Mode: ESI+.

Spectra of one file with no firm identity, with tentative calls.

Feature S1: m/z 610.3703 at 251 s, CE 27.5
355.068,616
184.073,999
Likely formula C29H56NO10P ([M+H]+, ion C29H57NO10P+). Class: Glycerophospholipids.

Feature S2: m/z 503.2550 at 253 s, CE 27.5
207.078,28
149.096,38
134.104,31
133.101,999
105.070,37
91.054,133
Formula candidates: C28H40O6P+, score 0.51. Top candidate: [M+H]+ of C28H39O6P. Under C28H40O6P+: main product ions: 133.101 C10H13+, 91.054 C7H7+. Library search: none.

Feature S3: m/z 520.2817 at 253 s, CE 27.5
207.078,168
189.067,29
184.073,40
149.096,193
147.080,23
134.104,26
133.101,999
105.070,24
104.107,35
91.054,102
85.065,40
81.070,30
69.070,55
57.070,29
Small ions: 149.096 C10H13O+, 133.101 C10H13+, 91.054 C7H7+, 69.070 C5H9+. Formula candidates: C28H43NO6P+, score 0.23. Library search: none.

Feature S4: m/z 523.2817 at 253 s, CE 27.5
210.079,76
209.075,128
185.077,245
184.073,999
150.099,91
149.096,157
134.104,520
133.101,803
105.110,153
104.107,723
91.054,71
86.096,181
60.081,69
Small ions: 149.096 C10H13O+, 133.101 C10H13+, 104.107 C5H14NO+, 91.054 C7H7+, 86.096 C5H12N+, 60.081 C3H10N+. Often a marker: 104.107 (choline); isomers are possible. No confident formula. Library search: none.

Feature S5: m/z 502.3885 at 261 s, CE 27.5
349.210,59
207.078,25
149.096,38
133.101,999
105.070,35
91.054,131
Formula candidates: C31H52NO4+, score 0.84. Under C31H52NO4+: assigned ions: 133.101 C10H13+, 91.054 C7H7+. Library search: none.

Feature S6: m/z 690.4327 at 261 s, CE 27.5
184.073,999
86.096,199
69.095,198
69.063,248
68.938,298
Small ions: 86.096 C5H12N+. Formula candidates: C35H65NO10P+, score 0.24. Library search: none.

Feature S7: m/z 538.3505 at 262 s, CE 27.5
301.059,52
299.061,46
191.085,55 C15H11+
184.073,999
124.999,42 C2H6O4P+
86.096,109 C5H12N+
69.078,43
69.050,50
Likely formula C26H52NO8P ([M+H]+, ion C26H53NO8P+). Class: Glycerophospholipids.

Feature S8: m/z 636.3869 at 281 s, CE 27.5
184.073,999
86.096,124 C5H12N+
Composition C31H59NO10P+; not identified further. Class: Glycerophospholipids.

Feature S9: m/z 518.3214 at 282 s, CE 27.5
518.320,83 C24H50NNaO7P+ (precursor)
459.247,352 C21H41NaO7P+ (loss of C3H9N)
146.982,110 C2H5NaO4P+
104.107,999 C5H14NO+
86.096,113 C5H12N+
Likely the lipid LPC 16:0 (C24H50NO7P, [M+Na]+).

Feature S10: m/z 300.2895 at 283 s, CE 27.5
300.289,714 C18H38NO2+ (precursor)
282.278,999 C18H36NO+ (loss of H2O)
270.279,203 C17H36NO+ (loss of CH2O)
133.085,112
89.060,191
69.053,135
Likely formula C18H37NO2 ([M+H]+, ion C18H38NO2+).

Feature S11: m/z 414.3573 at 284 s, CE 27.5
414.354,372 C24H48NO4+ (precursor)
302.143,111
254.284,115 C17H36N+
119.085,999 C9H11+
99.044,145 C5H7O2+
85.028,568 C4H5O2+
60.081,68 C3H10N+
Tentative composition C24H48NO4+. This scan alone may not settle the call.

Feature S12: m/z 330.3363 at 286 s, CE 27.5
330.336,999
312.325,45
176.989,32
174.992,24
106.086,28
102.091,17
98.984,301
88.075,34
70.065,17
Likely formula C20H40O2 ([M+NH4]+, ion C20H44NO2+).

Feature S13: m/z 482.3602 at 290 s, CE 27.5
482.359,87 C24H53NO6P+ (precursor)
421.269,43
342.307,70
341.304,999 C21H41O3+
310.309,84 C20H40NO+
184.073,67
155.010,72 C3H8O5P+
104.107,671 C5H14NO+
95.085,46 C7H11+
89.059,41
86.096,47 C5H12N+
71.085,70 C5H11+
62.060,227 C2H8NO+
57.070,64 C4H9+
Tentatively the lipid LPC O-16:0 (C24H52NO6P, [M+H]+).

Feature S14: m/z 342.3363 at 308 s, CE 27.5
342.336,369 C21H44NO2+ (precursor)
284.266,91
283.262,999 C18H35O2+ (loss of C3H9N)
Tentatively hexadecanoylcholine, CCCCCCCCCCCCCCCC(=O)OCC[N+](C)(C)C or a related isomer (C21H44NO2, [M]+). Class: Organonitrogen compounds.
Chance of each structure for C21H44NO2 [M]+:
hexadecanoylcholine, CCCCCCCCCCCCCCCC(=O)OCC[N+](C)(C)C (0.67)
other (0.33)

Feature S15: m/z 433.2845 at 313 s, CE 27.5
433.284,999 C28H37N2O2+ (precursor)
418.258,57
416.256,55
377.221,204 C24H29N2O2+ (loss of C4H8)
375.205,157 C24H27N2O2+ (loss of C4H10)
258.185,67 C17H24NO+
231.149,278 C14H19N2O+
216.139,373
214.122,65 C14H16NO+
203.117,137 C12H15N2O+
188.107,152 C12H14NO+
Composition C28H37N2O2+; not identified further. Class: Quinolines and derivatives.

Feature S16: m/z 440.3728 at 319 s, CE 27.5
440.373,638 C26H50NO4+ (precursor)
99.044,999 C5H7O2+
85.028,622 C4H5O2+
69.091,581
Tentatively the lipid CAR 19:1 (C26H50NO4, [M]+).

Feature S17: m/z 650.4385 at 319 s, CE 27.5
184.073,999
125.000,59 C2H6O4P+
86.096,110 C5H12N+
Tentatively the lipid PC 25:1;O (C33H65NO9P, [M]+).

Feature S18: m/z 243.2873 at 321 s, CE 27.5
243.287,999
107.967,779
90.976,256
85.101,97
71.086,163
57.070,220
Composition C16H36N+; not identified further. What was isolated is the M+1 isotope of that ion.

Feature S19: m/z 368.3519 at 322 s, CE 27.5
368.351,482 C23H46NO2+ (precursor)
310.281,107
309.278,999 C20H37O2+ (loss of C3H9N)
97.101,26
95.085,34
85.028,22
83.085,42 C6H11+
81.070,25
69.070,49 C5H9+
Tentatively the lipid FA 18:1 ester of choline (C23H46NO2, [M]+).

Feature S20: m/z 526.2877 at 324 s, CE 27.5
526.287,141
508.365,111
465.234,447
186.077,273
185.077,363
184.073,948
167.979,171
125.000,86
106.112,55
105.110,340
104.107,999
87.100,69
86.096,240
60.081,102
Small ions: 104.107 C5H14NO+, 86.096 C5H12N+, 60.081 C3H10N+. Often a marker: 104.107 (choline); isomers are possible. No confident formula. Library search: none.

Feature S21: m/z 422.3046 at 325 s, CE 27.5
422.304,999 C28H40NO2+ (precursor)
366.242,108 C24H32NO2+ (loss of C4H8)
350.211,175 C23H28NO2+ (loss of C5H12)
149.023,55
Likely formula C28H39NO2 ([M+H]+, ion C28H40NO2+). Class: Benzoxazines.
Chance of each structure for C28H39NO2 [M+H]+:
2,4,6,8-tetra-tert-butyl-1H-phenoxazin-1-one, CC(C)(C)c1cc(C(C)(C)C)c2oc3c(C(C)(C)C)cc(C(C)(C)C)c(=O)c-3nc2c1 (0.22)
2,3,4,6-tetratert-butylphenoxazin-1-one, CC(C)(C)c1c2oc3c(C(C)(C)C)cccc3nc-2c(=O)c(C(C)(C)C)c1C(C)(C)C (0.08)
other (0.70)

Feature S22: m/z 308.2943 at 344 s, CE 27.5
308.294,619 C20H38NO+ (precursor)
98.060,999 C5H8NO+
90.976,45
86.060,71 C4H8NO+
70.065,128 C4H8N+
Likely formula C20H37NO ([M+H]+, ion C20H38NO+). Class: Pyrrolidines.
Chance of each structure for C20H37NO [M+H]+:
CCCCCCC=CCCCCCCCCN1CCCC1=O (in silico) (0.18)
other (0.82)

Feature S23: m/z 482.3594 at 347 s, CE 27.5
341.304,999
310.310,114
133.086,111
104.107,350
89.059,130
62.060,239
Formula candidates: C24H53NO6P+, score 0.79. Top candidate: [M+H]+ of C24H52NO6P. Under C24H53NO6P+: main product ions: 341.304 C21H41O3+, 310.310 C20H40NO+, 104.107 C5H14NO+, 62.060 C2H8NO+. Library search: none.

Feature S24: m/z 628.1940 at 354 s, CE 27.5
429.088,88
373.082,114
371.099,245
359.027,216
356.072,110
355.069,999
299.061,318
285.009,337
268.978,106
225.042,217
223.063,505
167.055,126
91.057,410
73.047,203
Likely siloxane background ion.

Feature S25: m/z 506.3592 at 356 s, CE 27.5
506.358,999 C26H53NO6P+ (precursor)
98.344,617
86.096,662 C5H12N+
Tentatively the lipid LPC 18:0 (C26H54NO7P, [M+H-H2O]+). Another ion of the same compound would help confirm this.

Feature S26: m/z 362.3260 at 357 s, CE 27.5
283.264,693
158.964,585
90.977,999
Tentative composition C20H44NO4+.

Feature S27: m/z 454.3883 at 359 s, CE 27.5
454.388,738 C27H52NO4+ (precursor)
413.265,182
301.211,180
107.967,138
85.028,999 C4H5O2+
60.081,143 C3H10N+
Tentative composition C27H52NO4+.

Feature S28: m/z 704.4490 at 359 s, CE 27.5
184.073,999
86.096,174 C5H12N+
69.090,163
69.077,155
Tentative composition C36H67NO10P+.

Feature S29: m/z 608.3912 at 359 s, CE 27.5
184.073,999
125.000,59 C2H6O4P+
86.096,163 C5H12N+
68.957,43
Tentatively the lipid PC 22:1;O (C30H58NO9P, [M+H]+).
